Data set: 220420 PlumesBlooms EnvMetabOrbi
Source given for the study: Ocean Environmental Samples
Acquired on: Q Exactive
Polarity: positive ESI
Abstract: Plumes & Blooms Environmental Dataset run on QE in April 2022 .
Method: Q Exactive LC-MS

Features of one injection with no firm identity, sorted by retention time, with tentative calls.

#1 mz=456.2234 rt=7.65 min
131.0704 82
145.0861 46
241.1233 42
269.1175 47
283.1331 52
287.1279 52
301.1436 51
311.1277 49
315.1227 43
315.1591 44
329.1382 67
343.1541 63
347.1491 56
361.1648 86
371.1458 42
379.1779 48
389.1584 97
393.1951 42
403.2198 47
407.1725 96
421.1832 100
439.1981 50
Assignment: Composition C22H34NO9+; not identified further. Estimated probability 1.00.
Peak assignments: m/z 403.2198 C19H33NO8+•; m/z 361.1648 C20H25O6+ loss of C2H9NO3; m/z 347.1491 C19H23O6+; m/z 343.1541 C20H23O5+; m/z 329.1382 C19H21O5+; m/z 315.1591 C19H23O4+; m/z 311.1277 C19H19O4+; m/z 241.1233 C16H17O2+; m/z 145.0861 C7H13O3+; m/z 131.0704 C6H11O3+

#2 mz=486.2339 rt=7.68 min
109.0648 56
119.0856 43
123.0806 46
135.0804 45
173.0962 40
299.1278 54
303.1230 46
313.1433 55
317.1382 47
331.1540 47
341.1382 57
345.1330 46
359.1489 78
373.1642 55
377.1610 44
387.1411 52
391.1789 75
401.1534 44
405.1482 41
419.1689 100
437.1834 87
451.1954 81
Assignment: Composition C23H36NO10+; not identified further. Estimated probability 0.99.
Peak assignments: m/z 451.1954 C23H31O9+ loss of H2O + NH3; m/z 377.1610 C20H25O7+; m/z 373.1642 C21H25O6+; m/z 359.1489 C20H23O6+; m/z 341.1382 C20H21O5+; m/z 173.0962 C12H13O+; m/z 135.0804 C9H11O+; m/z 123.0806 C8H11O+; m/z 119.0856 C9H11+; m/z 109.0648 C7H9O+

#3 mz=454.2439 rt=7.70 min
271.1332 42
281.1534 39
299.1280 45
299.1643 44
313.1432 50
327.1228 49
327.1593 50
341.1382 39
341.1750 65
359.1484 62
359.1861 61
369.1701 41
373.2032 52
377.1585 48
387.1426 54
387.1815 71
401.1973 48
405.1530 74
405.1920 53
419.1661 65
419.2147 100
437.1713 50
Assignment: Ion C23H36NO8+, likely [M+NH4]+ of C23H32O8; structure open.

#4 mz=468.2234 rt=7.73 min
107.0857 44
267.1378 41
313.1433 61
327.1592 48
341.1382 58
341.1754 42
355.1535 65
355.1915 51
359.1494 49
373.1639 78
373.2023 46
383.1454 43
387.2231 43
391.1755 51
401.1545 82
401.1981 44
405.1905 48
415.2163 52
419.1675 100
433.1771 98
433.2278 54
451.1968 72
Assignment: Ion C23H34NO9+, likely [M+NH4]+ of C23H30O9; structure open. Estimated probability 0.96.
Peak assignments: m/z 451.1968 C23H31O9+ loss of NH3; m/z 405.1905 C22H29O7+ loss of CH5NO2; m/z 391.1755 C21H27O7+ loss of C2H7NO2; m/z 373.2023 C22H29O5+ loss of CH5NO4; m/z 373.1639 C21H25O6+ loss of C2H9NO3; m/z 359.1494 C20H23O6+; m/z 355.1915 C22H27O4+; m/z 355.1535 C21H23O5+; m/z 341.1754 C21H25O4+; m/z 341.1382 C20H21O5+; m/z 327.1592 C20H23O4+; m/z 107.0857 C8H11+

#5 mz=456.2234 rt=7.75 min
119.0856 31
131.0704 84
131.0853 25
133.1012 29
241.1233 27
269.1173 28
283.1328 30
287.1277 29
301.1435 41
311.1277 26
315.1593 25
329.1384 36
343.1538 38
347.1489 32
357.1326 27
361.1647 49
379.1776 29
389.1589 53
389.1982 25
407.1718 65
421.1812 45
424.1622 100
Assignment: Composition C22H34NO9+; not identified further. Estimated probability 1.00.
Peak assignments: m/z 389.1589 C21H25O7+ loss of CH9NO2; m/z 361.1647 C20H25O6+ loss of C2H9NO3; m/z 357.1326 C20H21O6+ loss of C2H13NO3; m/z 347.1489 C19H23O6+; m/z 343.1538 C20H23O5+; m/z 329.1384 C19H21O5+; m/z 315.1593 C19H23O4+; m/z 311.1277 C19H19O4+; m/z 241.1233 C16H17O2+; m/z 133.1012 C10H13+; m/z 131.0853 C10H11+; m/z 131.0704 C6H11O3+; m/z 119.0856 C9H11+

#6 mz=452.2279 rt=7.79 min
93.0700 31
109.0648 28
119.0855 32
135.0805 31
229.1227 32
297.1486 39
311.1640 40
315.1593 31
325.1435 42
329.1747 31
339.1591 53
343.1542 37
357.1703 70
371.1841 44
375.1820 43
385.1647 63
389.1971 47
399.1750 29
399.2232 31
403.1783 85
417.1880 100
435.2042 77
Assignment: Ion C23H34NO8+, likely [M+NH4]+ of C23H30O8; structure open. Estimated probability 0.97.
Peak assignments: m/z 389.1971 C22H29O6+ loss of CH5NO2; m/z 385.1647 C22H25O6+ loss of CH9NO2; m/z 357.1703 C21H25O5+ loss of C2H9NO3; m/z 343.1542 C20H23O5+; m/z 339.1591 C21H23O4+; m/z 329.1747 C20H25O4+; m/z 325.1435 C20H21O4+; m/z 315.1593 C19H23O4+; m/z 311.1640 C20H23O3+; m/z 229.1227 C15H17O2+; m/z 135.0805 C9H11O+; m/z 119.0855 C9H11+; m/z 109.0648 C7H9O+; m/z 93.0700 C7H9+

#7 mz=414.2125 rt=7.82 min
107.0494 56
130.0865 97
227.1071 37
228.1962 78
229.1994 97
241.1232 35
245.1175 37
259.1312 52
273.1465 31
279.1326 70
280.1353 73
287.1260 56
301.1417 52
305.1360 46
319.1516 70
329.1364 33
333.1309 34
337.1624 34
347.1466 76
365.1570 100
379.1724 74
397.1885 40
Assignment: Composition C20H32NO8+; not identified further. A better scan would help confirm this.

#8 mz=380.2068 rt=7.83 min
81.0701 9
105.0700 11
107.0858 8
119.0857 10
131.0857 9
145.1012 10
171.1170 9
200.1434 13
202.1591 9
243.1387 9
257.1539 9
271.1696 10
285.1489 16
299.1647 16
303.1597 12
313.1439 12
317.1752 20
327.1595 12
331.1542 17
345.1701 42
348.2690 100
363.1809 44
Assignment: Ion C20H30NO6+, likely [M+NH4]+ of C20H26O6; structure open. Estimated probability 0.99.
Peak assignments: m/z 363.1809 C20H27O6+ loss of NH3; m/z 345.1701 C20H25O5+ loss of H2O + NH3; m/z 331.1542 C19H23O5+ loss of CH7NO; m/z 327.1595 C20H23O4+ loss of 2 H2O + NH3; m/z 317.1752 C19H25O4+ loss of CH5NO2; m/z 313.1439 C19H21O4+ loss of CH9NO2; m/z 303.1597 C18H23O4+ loss of C2H7NO2; m/z 299.1647 C19H23O3+ loss of CH7NO3; m/z 285.1489 C18H21O3+ loss of C2H9NO3; m/z 271.1696 C18H23O2+; m/z 257.1539 C17H21O2+; m/z 243.1387 C16H19O2+; m/z 202.1591 C14H20N+; m/z 200.1434 C14H18N+; m/z 171.1170 C13H15+; m/z 145.1012 C11H13+; m/z 131.0857 C10H11+; m/z 119.0857 C9H11+; m/z 107.0858 C8H11+; m/z 105.0700 C8H9+; m/z 81.0701 C6H9+
